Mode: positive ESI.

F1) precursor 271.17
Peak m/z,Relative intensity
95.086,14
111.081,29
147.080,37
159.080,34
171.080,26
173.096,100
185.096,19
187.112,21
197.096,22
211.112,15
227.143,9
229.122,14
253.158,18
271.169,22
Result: Low-mass fragments fit 111.081 C7H11O+, 95.086 C7H11+. Observed at 4.3 min.

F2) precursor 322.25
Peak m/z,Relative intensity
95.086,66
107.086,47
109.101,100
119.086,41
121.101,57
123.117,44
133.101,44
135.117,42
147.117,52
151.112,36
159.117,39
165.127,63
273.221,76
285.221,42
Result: Low-mass fragments fit 151.112 C10H15O+, 123.117 C9H15+, 119.086 C9H11+, 109.101 C8H13+, 107.086 C8H11+, 95.086 C7H11+. Observed at 4.3 min.

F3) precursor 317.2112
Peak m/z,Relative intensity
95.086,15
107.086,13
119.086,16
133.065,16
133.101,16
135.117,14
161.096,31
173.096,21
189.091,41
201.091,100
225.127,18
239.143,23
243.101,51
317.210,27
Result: Low-mass fragments fit 119.086 C9H11+, 107.086 C8H11+, 95.086 C7H11+. Observed at 4.3 min.

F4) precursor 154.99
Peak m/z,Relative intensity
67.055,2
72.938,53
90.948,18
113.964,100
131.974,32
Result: Likely inorganic or metal-containing ion. (p = 0.80). Observed at 4.3 min.

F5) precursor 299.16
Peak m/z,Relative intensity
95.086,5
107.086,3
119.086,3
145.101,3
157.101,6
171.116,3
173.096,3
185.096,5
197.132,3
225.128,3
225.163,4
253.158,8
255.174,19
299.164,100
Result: Low-mass fragments fit 171.116 C13H15+, 157.101 C12H13+, 119.086 C9H11+, 107.086 C8H11+, 95.086 C7H11+. Observed at 4.3 min.

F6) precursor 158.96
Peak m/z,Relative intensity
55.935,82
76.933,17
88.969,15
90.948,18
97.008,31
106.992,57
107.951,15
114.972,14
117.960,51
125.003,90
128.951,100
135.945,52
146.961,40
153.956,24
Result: Likely inorganic or metal-containing ion. (p = 0.80). Observed at 4.3 min.

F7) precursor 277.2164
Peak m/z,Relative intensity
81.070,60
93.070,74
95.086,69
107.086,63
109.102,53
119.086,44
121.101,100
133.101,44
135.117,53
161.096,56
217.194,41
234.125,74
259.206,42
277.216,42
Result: Low-mass fragments fit 119.086 C9H11+, 109.102 C8H13+, 107.086 C8H11+, 95.086 C7H11+, 93.070 C7H9+, 81.070 C6H9+. Observed at 4.3 min.

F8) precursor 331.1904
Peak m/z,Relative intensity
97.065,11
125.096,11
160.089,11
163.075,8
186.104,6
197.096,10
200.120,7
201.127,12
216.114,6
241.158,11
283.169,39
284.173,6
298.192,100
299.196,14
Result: Low-mass fragments fit 125.096 C8H13O+, 97.065 C6H9O+. Observed at 4.4 min.

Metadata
Sample origin: Euphorbiaceae
MS platform: Q-Exactive Plus
Preparation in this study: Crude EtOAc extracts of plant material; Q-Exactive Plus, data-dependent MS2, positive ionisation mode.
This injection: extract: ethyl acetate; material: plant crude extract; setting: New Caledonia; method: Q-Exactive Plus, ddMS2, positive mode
Dataset: New Caledonian Euphorbiaceae part1
Tags: euphorbiaceae, new-caledonia
